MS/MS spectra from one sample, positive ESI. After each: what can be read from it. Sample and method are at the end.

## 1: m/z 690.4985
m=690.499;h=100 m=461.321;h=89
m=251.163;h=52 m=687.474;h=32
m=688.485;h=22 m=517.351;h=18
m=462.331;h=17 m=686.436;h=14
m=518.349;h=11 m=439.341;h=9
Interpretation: Ion C39H70NaO8+, likely [M+Na]+ of C39H70O8; structure open. What was isolated is the M+1 isotope of that ion. Eluted at 11.9 min.

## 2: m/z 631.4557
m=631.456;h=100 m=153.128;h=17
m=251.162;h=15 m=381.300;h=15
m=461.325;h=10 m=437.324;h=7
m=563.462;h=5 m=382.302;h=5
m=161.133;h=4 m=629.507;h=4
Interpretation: Fragments with one fitting formula: 161.133 C12H17+, 153.128 C10H17O+. Formula: undetermined. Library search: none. Eluted at 12.2 min.

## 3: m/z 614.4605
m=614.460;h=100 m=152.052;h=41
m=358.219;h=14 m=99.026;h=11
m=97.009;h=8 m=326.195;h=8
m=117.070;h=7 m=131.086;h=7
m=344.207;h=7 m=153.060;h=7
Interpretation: Fragments with one fitting formula: 131.086 C10H11+, 117.070 C9H9+. Formula: undetermined. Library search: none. Eluted at 11.6 min.

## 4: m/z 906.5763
m=903.558;h=100 m=902.551;h=76
m=904.566;h=50 m=538.256;h=36
m=594.279;h=33 m=565.243;h=31[C33H33N4O5+]
m=521.250;h=26[C31H37O7+] m=593.276;h=26[C35H37N4O5+]
m=520.244;h=26[C29H34N3O6+] m=625.265;h=25[C35H37N4O7+]
Interpretation: Ion formula probably C54H76N5O7+. This ion alone may not settle the call. Eluted at 12.4 min.

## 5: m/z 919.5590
m=919.557;h=100[C55H75N4O8+ (precursor)] m=563.266;h=24
m=579.264;h=24[C36H37NO6+•] m=609.273;h=22[C35H37N4O6+]
m=591.259;h=18[C35H35N4O5+] m=578.291;h=18[C37H40NO5+]
m=604.270;h=18[C38H38NO6+] m=518.229;h=18
m=507.267;h=17 m=625.226;h=17[C34H33N4O8+]
Interpretation: Ion formula probably C55H75N4O8+. Eluted at 12.4 min.

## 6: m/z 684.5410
m=439.342;h=100[C26H47O5+] m=407.316;h=56[C25H43O4+]
m=440.344;h=28 m=155.142;h=25
m=408.318;h=17 m=664.454;h=10
m=684.536;h=10[C39H74NO8+ (precursor)] m=251.159;h=9
m=441.347;h=9 m=161.132;h=9[C12H17+]
Interpretation: Ion C39H74NO8+, likely [M+NH4]+ of C39H70O8; structure open. This ion alone may not settle the call. Eluted at 12.0 min.

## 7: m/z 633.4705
m=633.469;h=100[C36H66NaO7+ (precursor)] m=251.161;h=31[C13H24NaO3+]
m=461.322;h=13[C26H46NaO5+] m=383.316;h=9[C23H43O4+]
m=252.162;h=9 m=631.459;h=9
m=155.143;h=8[C10H19O+] m=179.143;h=6[C12H19O+]
m=384.319;h=5 m=405.296;h=5[C23H42NaO4+]
Interpretation: Ion formula probably C36H66NaO7+. Eluted at 12.5 min.

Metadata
Organism: Cyanobacteria
Instrument: maXis
Data set: Cyanobacteria Plate 32 33 34
